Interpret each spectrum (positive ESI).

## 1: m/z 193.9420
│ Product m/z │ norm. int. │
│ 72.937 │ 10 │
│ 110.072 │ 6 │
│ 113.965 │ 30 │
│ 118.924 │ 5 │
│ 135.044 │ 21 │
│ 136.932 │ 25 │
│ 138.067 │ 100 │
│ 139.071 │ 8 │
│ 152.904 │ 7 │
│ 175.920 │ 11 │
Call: Likely inorganic or metal-containing ion. Retention time: 3 s.

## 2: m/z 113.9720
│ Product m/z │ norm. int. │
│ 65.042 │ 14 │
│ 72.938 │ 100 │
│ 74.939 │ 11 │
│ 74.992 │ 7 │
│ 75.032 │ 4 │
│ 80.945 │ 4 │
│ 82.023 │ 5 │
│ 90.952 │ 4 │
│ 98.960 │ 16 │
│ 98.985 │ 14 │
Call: Likely inorganic or metal-containing ion. Retention time: 15 s.

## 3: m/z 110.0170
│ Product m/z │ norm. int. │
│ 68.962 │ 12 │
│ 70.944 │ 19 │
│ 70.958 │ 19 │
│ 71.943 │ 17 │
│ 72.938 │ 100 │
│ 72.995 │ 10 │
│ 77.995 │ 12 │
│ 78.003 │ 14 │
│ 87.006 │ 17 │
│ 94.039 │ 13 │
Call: Likely inorganic or metal-containing ion. A better scan would help confirm this. Retention time: 24 s.

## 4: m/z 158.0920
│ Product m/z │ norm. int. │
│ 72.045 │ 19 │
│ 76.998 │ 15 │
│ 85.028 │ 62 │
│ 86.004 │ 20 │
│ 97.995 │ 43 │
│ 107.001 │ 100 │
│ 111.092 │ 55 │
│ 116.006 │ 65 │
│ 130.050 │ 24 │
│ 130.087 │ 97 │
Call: Best ion formula, uncertain: C6H12N3O2+. Retention time: 32 s.

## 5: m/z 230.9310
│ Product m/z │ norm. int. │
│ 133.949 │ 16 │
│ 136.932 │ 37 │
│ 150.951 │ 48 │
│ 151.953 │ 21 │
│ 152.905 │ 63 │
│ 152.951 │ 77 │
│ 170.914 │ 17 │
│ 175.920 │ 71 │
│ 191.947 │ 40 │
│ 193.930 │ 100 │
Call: Likely inorganic or metal-containing ion. Retention time: 39 s.

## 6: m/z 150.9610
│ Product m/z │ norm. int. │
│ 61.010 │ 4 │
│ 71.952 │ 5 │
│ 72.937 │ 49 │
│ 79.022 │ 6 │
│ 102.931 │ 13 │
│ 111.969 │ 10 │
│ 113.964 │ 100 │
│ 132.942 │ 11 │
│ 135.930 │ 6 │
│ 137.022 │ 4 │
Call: Likely inorganic or metal-containing ion. Retention time: 48 s.

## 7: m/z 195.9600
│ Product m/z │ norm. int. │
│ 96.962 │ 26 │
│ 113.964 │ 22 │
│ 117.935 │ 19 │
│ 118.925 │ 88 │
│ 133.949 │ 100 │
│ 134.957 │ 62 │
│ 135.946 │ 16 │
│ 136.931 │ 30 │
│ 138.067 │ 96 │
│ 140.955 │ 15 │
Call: Likely inorganic or metal-containing ion. Retention time: 67 s.

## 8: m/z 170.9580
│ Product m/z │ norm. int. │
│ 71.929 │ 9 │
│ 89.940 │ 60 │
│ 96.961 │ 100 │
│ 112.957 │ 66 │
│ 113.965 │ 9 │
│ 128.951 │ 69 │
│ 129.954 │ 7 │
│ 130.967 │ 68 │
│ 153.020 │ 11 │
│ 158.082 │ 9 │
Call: Likely inorganic or metal-containing ion. Retention time: 70 s.

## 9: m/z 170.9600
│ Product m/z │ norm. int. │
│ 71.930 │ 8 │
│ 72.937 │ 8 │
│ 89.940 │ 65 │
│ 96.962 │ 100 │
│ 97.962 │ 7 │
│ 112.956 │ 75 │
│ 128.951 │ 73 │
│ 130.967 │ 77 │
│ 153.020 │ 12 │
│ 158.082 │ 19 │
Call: Likely inorganic or metal-containing ion. Retention time: 72 s.

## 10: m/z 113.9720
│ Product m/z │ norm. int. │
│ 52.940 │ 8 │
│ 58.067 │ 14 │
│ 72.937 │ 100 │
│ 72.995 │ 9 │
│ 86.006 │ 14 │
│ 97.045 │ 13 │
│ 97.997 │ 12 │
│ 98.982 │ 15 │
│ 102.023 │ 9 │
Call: Likely inorganic or metal-containing ion. Retention time: 84 s.

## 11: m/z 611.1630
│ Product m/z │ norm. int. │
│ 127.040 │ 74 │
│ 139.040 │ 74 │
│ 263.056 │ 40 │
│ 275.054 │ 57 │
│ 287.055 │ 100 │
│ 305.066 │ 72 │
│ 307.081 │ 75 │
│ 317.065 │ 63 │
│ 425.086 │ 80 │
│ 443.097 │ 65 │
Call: Neutral losses: C12H20O10 to 287.055. Best ion formula, uncertain: C27H31O16+. A better scan would help confirm this. Retention time: 99 s.

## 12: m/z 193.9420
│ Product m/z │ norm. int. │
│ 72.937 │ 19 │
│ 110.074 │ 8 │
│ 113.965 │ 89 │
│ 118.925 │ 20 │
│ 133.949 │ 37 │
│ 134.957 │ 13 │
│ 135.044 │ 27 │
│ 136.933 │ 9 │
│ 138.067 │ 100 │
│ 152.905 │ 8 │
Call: Likely inorganic or metal-containing ion. Retention time: 111 s.

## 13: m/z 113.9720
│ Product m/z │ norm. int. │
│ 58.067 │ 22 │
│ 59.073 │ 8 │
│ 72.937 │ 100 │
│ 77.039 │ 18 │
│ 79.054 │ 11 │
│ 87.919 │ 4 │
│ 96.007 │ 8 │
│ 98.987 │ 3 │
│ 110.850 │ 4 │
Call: Likely inorganic or metal-containing ion. A better scan would help confirm this. Retention time: 112 s.

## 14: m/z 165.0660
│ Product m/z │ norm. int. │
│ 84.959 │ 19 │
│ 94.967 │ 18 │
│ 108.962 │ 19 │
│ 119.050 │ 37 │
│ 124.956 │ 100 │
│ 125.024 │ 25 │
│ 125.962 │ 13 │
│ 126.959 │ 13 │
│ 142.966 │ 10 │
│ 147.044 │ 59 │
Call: Likely inorganic or metal-containing ion. A better scan would help confirm this. Retention time: 175 s.

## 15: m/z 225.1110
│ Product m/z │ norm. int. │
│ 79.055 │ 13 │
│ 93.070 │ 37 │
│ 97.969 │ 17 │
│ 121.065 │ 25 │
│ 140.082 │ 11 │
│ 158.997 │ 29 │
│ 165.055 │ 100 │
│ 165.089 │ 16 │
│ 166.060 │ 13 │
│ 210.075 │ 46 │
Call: Neutral losses: C2H4O2 to 165.089, C5H8O4 to 93.070. C12H17O4+; most likely C12H16O4 as [M+H]+. No structure assigned. Retention time: 188 s.

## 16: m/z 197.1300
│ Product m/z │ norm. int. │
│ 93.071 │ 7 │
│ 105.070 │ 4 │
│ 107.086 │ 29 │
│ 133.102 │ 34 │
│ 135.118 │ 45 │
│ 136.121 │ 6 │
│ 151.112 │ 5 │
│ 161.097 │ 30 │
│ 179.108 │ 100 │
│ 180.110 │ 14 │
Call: Best ion formula, uncertain: C10H17N2O2+. Retention time: 198 s.

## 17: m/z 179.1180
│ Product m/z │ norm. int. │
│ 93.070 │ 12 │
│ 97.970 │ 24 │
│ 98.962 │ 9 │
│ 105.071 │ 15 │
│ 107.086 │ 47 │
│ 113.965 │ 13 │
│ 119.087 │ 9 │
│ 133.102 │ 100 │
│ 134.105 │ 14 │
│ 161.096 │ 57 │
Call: Ion formula C10H15N2O+; adduct and structure open. Retention time: 199 s.

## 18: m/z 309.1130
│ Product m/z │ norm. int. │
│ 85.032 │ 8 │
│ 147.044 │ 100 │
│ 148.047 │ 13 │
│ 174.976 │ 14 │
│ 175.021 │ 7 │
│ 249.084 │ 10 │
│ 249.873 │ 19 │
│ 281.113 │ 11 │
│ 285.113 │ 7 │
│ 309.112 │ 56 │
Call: Best ion formula, uncertain: C19H17O4+. A better scan would help confirm this. Retention time: 236 s.
Candidates for C19H16O4 [M+H]+, with the chance of each: 27% Bisdemethoxycurcumin, O=C(C=Cc1ccc(O)cc1)CC(=O)C=Cc1ccc(O)cc1; 4% 5-hydroxy-1,7-bis(2-hydroxyphenyl)hepta-1,4,6-trien-3-one, O=C(C=Cc1ccccc1O)C=C(O)C=Cc1ccccc1O; 69% not listed

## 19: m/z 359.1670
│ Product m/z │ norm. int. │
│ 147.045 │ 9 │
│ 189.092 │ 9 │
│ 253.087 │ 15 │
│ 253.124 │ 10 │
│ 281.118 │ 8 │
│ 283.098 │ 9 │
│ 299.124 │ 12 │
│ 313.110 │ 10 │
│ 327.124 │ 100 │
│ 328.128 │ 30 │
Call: Likely metal adduct ion. Retention time: 237 s.

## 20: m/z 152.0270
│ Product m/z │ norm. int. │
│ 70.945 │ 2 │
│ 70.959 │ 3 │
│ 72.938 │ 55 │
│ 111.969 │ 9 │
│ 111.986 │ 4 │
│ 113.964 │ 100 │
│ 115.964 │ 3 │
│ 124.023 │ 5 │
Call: Likely inorganic or metal-containing ion. Retention time: 257 s.

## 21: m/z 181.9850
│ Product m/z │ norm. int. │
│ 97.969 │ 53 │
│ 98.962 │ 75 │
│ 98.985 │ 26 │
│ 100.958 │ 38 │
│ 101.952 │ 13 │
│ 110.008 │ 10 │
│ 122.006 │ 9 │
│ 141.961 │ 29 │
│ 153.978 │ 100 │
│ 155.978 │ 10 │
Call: Likely inorganic or metal-containing ion. Retention time: 300 s.

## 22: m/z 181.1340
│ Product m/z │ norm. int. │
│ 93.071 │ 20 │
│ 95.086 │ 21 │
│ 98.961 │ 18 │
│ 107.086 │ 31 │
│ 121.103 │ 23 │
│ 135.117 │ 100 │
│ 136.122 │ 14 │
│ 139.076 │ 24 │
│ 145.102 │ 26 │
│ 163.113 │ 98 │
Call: Best ion formula, uncertain: C10H17N2O+. This ion alone may not settle the call. Retention time: 312 s.

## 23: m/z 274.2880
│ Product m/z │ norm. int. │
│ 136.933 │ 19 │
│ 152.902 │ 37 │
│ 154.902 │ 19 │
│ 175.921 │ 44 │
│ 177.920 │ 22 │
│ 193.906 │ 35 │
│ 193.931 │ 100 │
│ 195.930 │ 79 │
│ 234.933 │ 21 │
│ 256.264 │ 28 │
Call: Likely inorganic or metal-containing ion. Retention time: 321 s.

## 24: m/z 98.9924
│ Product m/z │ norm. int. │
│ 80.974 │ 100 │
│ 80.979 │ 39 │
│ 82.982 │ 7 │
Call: Likely inorganic or metal-containing ion. Retention time: 385 s.

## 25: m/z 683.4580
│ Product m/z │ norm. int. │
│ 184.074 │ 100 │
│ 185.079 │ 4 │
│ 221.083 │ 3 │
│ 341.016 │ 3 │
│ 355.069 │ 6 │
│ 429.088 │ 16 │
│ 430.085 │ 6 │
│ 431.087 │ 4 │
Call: Tentatively the lipid PS 27:0 (C33H64NO10P, [M+NH4]+). Retention time: 502 s.

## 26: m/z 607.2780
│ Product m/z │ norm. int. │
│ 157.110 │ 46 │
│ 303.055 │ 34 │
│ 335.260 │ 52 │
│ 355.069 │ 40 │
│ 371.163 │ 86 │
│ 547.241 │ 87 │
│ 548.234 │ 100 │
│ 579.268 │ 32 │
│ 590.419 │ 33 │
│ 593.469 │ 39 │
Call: Likely siloxane background ion. A better scan would help confirm this. Retention time: 544 s.

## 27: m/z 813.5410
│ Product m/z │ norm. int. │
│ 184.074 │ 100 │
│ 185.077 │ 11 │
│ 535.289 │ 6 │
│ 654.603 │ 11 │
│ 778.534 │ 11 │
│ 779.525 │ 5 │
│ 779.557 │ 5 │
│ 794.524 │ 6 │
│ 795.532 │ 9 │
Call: Likely siloxane background ion. A better scan would help confirm this. Retention time: 612 s.

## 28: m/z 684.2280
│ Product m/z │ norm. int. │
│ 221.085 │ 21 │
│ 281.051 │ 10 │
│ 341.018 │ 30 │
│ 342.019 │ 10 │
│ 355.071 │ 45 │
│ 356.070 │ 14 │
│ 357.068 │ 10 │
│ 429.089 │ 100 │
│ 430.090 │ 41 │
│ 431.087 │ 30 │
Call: Likely siloxane background ion. Retention time: 625 s.

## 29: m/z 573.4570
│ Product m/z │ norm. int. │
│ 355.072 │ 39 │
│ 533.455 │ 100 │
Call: Likely siloxane background ion. A better scan would help confirm this. Retention time: 644 s.

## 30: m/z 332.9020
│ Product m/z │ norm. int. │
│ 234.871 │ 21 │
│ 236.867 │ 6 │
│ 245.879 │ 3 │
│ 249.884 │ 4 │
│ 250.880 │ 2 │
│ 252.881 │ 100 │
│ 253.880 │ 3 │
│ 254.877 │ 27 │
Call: Likely inorganic or metal-containing ion. Retention time: 696 s.

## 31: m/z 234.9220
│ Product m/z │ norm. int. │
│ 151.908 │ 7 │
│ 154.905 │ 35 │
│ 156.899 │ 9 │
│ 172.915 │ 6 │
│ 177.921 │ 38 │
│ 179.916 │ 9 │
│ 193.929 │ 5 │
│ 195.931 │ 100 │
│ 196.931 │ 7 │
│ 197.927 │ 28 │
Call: Likely inorganic or metal-containing ion. Retention time: 696 s.

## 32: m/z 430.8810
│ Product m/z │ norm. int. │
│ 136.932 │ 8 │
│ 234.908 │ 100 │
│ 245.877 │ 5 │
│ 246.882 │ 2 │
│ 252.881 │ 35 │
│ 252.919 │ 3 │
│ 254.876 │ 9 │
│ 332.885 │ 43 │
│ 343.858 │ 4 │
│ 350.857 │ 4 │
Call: Likely inorganic or metal-containing ion. Retention time: 700 s.

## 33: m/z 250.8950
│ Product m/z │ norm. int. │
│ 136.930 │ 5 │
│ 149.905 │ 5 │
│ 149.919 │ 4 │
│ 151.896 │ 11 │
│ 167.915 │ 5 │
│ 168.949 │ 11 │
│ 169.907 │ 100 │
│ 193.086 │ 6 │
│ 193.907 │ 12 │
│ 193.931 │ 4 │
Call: Likely inorganic or metal-containing ion. Retention time: 704 s.

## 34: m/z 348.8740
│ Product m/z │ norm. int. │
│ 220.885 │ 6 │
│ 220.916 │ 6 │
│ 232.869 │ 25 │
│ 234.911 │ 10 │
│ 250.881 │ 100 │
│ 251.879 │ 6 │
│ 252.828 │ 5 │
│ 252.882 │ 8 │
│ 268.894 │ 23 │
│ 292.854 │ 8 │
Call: Likely inorganic or metal-containing ion. Retention time: 705 s.

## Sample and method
Sample origin: Camellia sinensis
Material: green tea
Project: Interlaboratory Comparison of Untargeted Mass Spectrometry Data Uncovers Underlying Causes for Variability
